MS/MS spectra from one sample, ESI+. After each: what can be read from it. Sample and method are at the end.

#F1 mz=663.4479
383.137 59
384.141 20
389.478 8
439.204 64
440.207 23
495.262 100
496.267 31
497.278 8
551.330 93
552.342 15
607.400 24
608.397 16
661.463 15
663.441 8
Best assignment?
Likely Tris(2,4-di-tert-butylphenyl)phosphate, CC(C)(C)c1ccc(OP(=O)(Oc2ccc(C(C)(C)C)cc2C(C)(C)C)Oc2ccc(C(C)(C)C)cc2C(C)(C)C)c(C(C)(C)C)c1 (C42H63O4P, [M+H]+). Class: Organic phosphoric acids and derivatives. RT 468 s.
Fragment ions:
  551.330 = C34H48O4P+
  497.278 = C30H42O4P+
  495.262 = C30H40O4P+
  439.204 = C26H32O4P+
  383.137 = C22H24O4P+
Ranked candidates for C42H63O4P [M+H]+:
  Tris(2,4-di-tert-butylphenyl)phosphate, CC(C)(C)c1ccc(OP(=O)(Oc2ccc(C(C)(C)C)cc2C(C)(C)C)Oc2ccc(C(C)(C)C)cc2C(C)(C)C)c(C(C)(C)C)c1 (80%)
  other (20%)

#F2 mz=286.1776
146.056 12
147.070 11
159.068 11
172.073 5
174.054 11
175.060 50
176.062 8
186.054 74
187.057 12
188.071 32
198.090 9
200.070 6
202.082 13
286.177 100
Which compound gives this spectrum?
Probably not a sample metabolite as such: calcium adduct ion, CaC15H29NNa+. RT 429 s.

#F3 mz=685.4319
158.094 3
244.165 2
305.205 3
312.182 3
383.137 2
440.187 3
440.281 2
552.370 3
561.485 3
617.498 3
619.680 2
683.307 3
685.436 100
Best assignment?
Ion formula probably C42H63NaO4P+. This ion alone may not settle the call. RT 491 s.

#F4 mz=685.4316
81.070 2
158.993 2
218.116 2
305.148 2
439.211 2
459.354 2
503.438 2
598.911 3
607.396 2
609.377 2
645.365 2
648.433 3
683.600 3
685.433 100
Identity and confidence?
Ion formula probably C42H63NaO4P+. This ion alone may not settle the call. RT 453 s.

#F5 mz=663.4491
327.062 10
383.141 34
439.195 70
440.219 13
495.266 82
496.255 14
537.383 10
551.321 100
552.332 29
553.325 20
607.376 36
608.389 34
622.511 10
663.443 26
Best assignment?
Ion formula probably C42H64O4P+. This scan alone may not settle the call. Some main peaks are unassigned, so the spectrum may be mixed. RT 476 s.

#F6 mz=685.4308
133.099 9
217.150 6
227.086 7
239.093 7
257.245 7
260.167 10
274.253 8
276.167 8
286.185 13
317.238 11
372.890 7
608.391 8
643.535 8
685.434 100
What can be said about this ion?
Tentatively Tris(2,4-di-tert-butylphenyl)phosphate, CC(C)(C)c1ccc(OP(=O)(Oc2ccc(C(C)(C)C)cc2C(C)(C)C)Oc2ccc(C(C)(C)C)cc2C(C)(C)C)c(C(C)(C)C)c1 (C42H63O4P, [M+Na]+). This ion alone may not settle the call. RT 450 s.

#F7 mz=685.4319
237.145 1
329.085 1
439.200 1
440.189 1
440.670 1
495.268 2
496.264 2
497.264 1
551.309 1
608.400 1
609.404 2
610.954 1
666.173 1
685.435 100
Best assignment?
Ion formula probably C42H63NaO4P+. This ion alone may not settle the call. RT 480 s.

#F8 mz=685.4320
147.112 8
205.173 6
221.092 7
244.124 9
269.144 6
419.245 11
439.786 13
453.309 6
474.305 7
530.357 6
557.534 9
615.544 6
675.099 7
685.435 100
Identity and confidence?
Ion formula probably C42H63NaO4P+. This ion alone may not settle the call. RT 497 s.

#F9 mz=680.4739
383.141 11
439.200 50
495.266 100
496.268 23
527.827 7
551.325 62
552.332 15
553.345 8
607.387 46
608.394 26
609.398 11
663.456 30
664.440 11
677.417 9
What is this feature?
Likely Tris(2,4-di-tert-butylphenyl)phosphate, CC(C)(C)c1ccc(OP(=O)(Oc2ccc(C(C)(C)C)cc2C(C)(C)C)Oc2ccc(C(C)(C)C)cc2C(C)(C)C)c(C(C)(C)C)c1 (C42H63O4P, [M+NH4]+). Class: Organic phosphoric acids and derivatives. RT 458 s.
Fragment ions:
  663.456 = C42H64O4P+ (NH3 lost)
  607.387 = C38H56O4P+ (C4H11N lost)
  553.345 = C34H50O4P+
  551.325 = C34H48O4P+
  495.266 = C30H40O4P+
  439.200 = C26H32O4P+
  383.141 = C22H24O4P+
Ranked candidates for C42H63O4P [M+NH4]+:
  Tris(2,4-di-tert-butylphenyl)phosphate, CC(C)(C)c1ccc(OP(=O)(Oc2ccc(C(C)(C)C)cc2C(C)(C)C)Oc2ccc(C(C)(C)C)cc2C(C)(C)C)c(C(C)(C)C)c1 (83%)
  other (17%)

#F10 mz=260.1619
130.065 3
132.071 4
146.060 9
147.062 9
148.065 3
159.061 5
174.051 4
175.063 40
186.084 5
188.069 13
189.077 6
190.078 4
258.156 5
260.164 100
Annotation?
Tentatively 2-heptyl-3-hydroxy-4(1H)-Quinolone, CCCCCCCc1nc2ccccc2c(O)c1O (C16H21NO2, [M+H]+). RT 427 s.
Fragment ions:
  260.164 = precursor
  188.069 = C11H10NO2+ (C5H12 lost)
  146.060 = C9H8NO+
  130.065 = C9H8N+
Ranked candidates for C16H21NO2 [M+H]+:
  2-heptyl-3-hydroxy-4(1H)-Quinolone, CCCCCCCc1nc2ccccc2c(O)c1O (68%)
  other (32%)

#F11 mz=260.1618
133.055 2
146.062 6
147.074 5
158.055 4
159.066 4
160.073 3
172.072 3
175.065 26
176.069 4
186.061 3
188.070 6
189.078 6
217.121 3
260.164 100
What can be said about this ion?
Likely 2-heptyl-3-hydroxy-4(1H)-Quinolone, CCCCCCCc1nc2ccccc2c(O)c1O (C16H21NO2, [M+H]+). RT 447 s.

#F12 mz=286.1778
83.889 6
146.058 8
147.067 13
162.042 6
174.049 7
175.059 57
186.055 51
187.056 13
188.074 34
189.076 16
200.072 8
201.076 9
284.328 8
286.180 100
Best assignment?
C18H24NO2+; most likely C18H23NO2 as [M+H]+. No structure assigned. RT 416 s.

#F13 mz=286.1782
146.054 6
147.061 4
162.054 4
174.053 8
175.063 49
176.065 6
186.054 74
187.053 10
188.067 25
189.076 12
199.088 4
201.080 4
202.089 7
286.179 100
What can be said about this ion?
Probably not a sample metabolite as such: calcium adduct ion, CaC15H29NNa+. RT 435 s.

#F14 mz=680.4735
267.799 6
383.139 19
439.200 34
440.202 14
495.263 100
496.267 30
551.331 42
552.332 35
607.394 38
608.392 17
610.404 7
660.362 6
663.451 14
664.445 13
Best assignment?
Likely Tris(2,4-di-tert-butylphenyl)phosphate, CC(C)(C)c1ccc(OP(=O)(Oc2ccc(C(C)(C)C)cc2C(C)(C)C)Oc2ccc(C(C)(C)C)cc2C(C)(C)C)c(C(C)(C)C)c1 (C42H63O4P, [M+NH4]+). RT 472 s.
Fragment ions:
  664.445 = C41H63NO4P+ (CH4 lost)
  663.451 = C42H64O4P+ (NH3 lost)
  610.404 = C37H57NO4P+ (C5H10 lost)
  608.392 = C37H55NO4P+ (C5H12 lost)
  607.394 = C38H56O4P+ (C4H11N lost)
  551.331 = C34H48O4P+
  495.263 = C30H40O4P+
  439.200 = C26H32O4P+
  383.139 = C22H24O4P+
Ranked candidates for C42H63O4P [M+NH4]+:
  Tris(2,4-di-tert-butylphenyl)phosphate, CC(C)(C)c1ccc(OP(=O)(Oc2ccc(C(C)(C)C)cc2C(C)(C)C)Oc2ccc(C(C)(C)C)cc2C(C)(C)C)c(C(C)(C)C)c1 (72%)
  other (28%)

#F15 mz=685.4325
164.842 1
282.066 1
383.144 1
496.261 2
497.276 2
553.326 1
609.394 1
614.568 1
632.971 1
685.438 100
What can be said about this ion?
Ion formula probably C42H63NaO4P+. This ion alone may not settle the call. RT 468 s.

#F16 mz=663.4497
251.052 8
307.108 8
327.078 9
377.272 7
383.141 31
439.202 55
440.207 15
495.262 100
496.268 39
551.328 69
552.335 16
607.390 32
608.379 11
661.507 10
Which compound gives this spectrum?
Likely Tris(2,4-di-tert-butylphenyl)phosphate, CC(C)(C)c1ccc(OP(=O)(Oc2ccc(C(C)(C)C)cc2C(C)(C)C)Oc2ccc(C(C)(C)C)cc2C(C)(C)C)c(C(C)(C)C)c1 (C42H63O4P, [M+H]+). Class: Organic phosphoric acids and derivatives. RT 458 s.
Fragment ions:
  607.390 = C38H56O4P+ (C4H8 lost)
  551.328 = C34H48O4P+
  495.262 = C30H40O4P+
  439.202 = C26H32O4P+
  383.141 = C22H24O4P+
  307.108 = C16H20O4P+
Ranked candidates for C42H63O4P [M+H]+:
  Tris(2,4-di-tert-butylphenyl)phosphate, CC(C)(C)c1ccc(OP(=O)(Oc2ccc(C(C)(C)C)cc2C(C)(C)C)Oc2ccc(C(C)(C)C)cc2C(C)(C)C)c(C(C)(C)C)c1 (82%)
  other (18%)

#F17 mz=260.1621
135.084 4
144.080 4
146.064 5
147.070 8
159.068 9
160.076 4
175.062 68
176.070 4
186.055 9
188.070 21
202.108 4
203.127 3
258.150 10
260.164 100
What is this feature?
C16H22NO2+; most likely C16H21NO2 as [M+H]+. No structure assigned. RT 418 s.
Fragment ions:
  260.164 = precursor
  188.070 = C11H10NO2+ (C5H12 lost)
  176.070 = C10H10NO2+ (C6H12 lost)
  160.076 = C10H10NO+
  144.080 = C10H10N+
Ranked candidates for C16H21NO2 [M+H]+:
  2-heptyl-3-hydroxy-4(1H)-Quinolone, CCCCCCCc1nc2ccccc2c(O)c1O (25%)
  other (75%)

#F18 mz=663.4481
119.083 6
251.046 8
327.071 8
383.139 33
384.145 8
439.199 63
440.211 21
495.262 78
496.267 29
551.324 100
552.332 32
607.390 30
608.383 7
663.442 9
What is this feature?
Likely Tris(2,4-di-tert-butylphenyl)phosphate, CC(C)(C)c1ccc(OP(=O)(Oc2ccc(C(C)(C)C)cc2C(C)(C)C)Oc2ccc(C(C)(C)C)cc2C(C)(C)C)c(C(C)(C)C)c1 (C42H63O4P, [M+H]+). Class: Organic phosphoric acids and derivatives. RT 466 s.
Fragment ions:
  607.390 = C38H56O4P+ (C4H8 lost)
  551.324 = C34H48O4P+
  495.262 = C30H40O4P+
  439.199 = C26H32O4P+
  383.139 = C22H24O4P+
  251.046 = C12H12O4P+
Ranked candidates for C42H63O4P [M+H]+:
  Tris(2,4-di-tert-butylphenyl)phosphate, CC(C)(C)c1ccc(OP(=O)(Oc2ccc(C(C)(C)C)cc2C(C)(C)C)Oc2ccc(C(C)(C)C)cc2C(C)(C)C)c(C(C)(C)C)c1 (83%)
  other (17%)

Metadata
Organism: Pseudomonas aeruginosa
Instrument: microTOF LC
Preparation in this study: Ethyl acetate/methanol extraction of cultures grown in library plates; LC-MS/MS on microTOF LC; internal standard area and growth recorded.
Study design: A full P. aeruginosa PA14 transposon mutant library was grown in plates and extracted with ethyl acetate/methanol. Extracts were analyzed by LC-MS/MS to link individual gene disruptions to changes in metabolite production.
Extract: ethyl acetate/methanol
Genotype: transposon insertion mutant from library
Strain: PA14
Data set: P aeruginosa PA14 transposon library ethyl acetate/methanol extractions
Tags: proteomics
MassIVE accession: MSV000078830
